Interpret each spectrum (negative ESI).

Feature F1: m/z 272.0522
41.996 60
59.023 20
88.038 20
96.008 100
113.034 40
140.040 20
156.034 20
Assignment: By mass alone: 96.008 C4H2NO2-, 88.038 C3H6NO2-.

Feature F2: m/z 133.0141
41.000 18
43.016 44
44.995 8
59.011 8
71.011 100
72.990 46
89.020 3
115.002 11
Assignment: Ion formula probably C4H5O5-. The call may need more than this one scan. Some main peaks are unassigned, so the spectrum may be mixed.

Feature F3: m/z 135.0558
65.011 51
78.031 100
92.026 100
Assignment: Ion formula probably C7H7N2O-. Some main peaks are unassigned, so the spectrum may be mixed.

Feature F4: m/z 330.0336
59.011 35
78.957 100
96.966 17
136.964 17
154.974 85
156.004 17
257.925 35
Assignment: Likely inorganic or metal-containing ion. (p = 0.80).

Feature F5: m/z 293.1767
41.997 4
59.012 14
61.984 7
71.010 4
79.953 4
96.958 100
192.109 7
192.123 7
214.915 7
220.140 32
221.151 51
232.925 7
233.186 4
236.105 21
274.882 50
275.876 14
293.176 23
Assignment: Ion formula probably C17H25O4-. The call may need more than this one scan. Some main peaks are unassigned, so the spectrum may be mixed.

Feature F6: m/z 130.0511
88.038 100 C3H6NO2- (loss of C2H2O)
Assignment: [M-H]- of C5H9NO3, probably N-acetylalanine, CC(=O)NC(C)C(=O)O. Likely class: Carboxylic acids and derivatives. (p = 0.80).
Possible structures for C5H9NO3 [M-H]- (probability): N-acetylalanine, CC(=O)NC(C)C(=O)O: 0.80 | not listed: 0.20

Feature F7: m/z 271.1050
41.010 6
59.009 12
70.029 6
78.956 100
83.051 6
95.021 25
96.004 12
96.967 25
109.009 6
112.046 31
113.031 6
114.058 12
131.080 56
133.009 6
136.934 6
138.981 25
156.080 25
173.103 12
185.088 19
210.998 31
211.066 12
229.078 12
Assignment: By mass alone: 83.051 C5H7O-, 70.029 C3H4NO-.

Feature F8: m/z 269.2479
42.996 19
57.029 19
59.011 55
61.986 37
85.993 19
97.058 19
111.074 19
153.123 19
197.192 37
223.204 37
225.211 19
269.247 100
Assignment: Ion formula probably C17H33O2-.

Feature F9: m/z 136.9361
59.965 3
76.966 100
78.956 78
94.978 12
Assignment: Likely inorganic or metal-containing ion. (p = 0.80).

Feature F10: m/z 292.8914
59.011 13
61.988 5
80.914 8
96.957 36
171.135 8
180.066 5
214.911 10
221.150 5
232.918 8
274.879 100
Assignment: Likely inorganic or metal-containing ion. (p = 0.80).

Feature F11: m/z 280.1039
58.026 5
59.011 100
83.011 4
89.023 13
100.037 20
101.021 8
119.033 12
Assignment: By mass alone: 89.023 C3H5O3-.

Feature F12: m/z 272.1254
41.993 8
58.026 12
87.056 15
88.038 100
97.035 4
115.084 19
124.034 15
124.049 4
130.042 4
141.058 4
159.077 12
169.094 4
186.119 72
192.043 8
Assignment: By mass alone: 88.038 C3H6NO2-, 87.056 C3H7N2O-.

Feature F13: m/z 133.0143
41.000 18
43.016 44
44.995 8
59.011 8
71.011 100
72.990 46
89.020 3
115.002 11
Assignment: Ion formula probably C4H5O5-. The call may need more than this one scan. Some main peaks are unassigned, so the spectrum may be mixed.

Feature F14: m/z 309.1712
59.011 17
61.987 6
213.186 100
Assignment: Ion formula probably C17H25O5-.

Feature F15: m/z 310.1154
133.014 14
178.071 100 C7H8N5O-
310.112 11 precursor
Assignment: Tentatively N2,N2-Dimethylguanosine, CN(C)c1nc2c(ncn2C2OC(CO)C(O)C2O)c(=O)[nH]1 or a related isomer (C12H17N5O5, [M-H]-). Likely class: Purine nucleosides. (p = 0.60).
Possible structures for C12H17N5O5 [M-H]- (probability): N2,N2-Dimethylguanosine, CN(C)c1nc2c(ncn2C2OC(CO)C(O)C2O)c(=O)[nH]1: 0.29 | not listed: 0.71
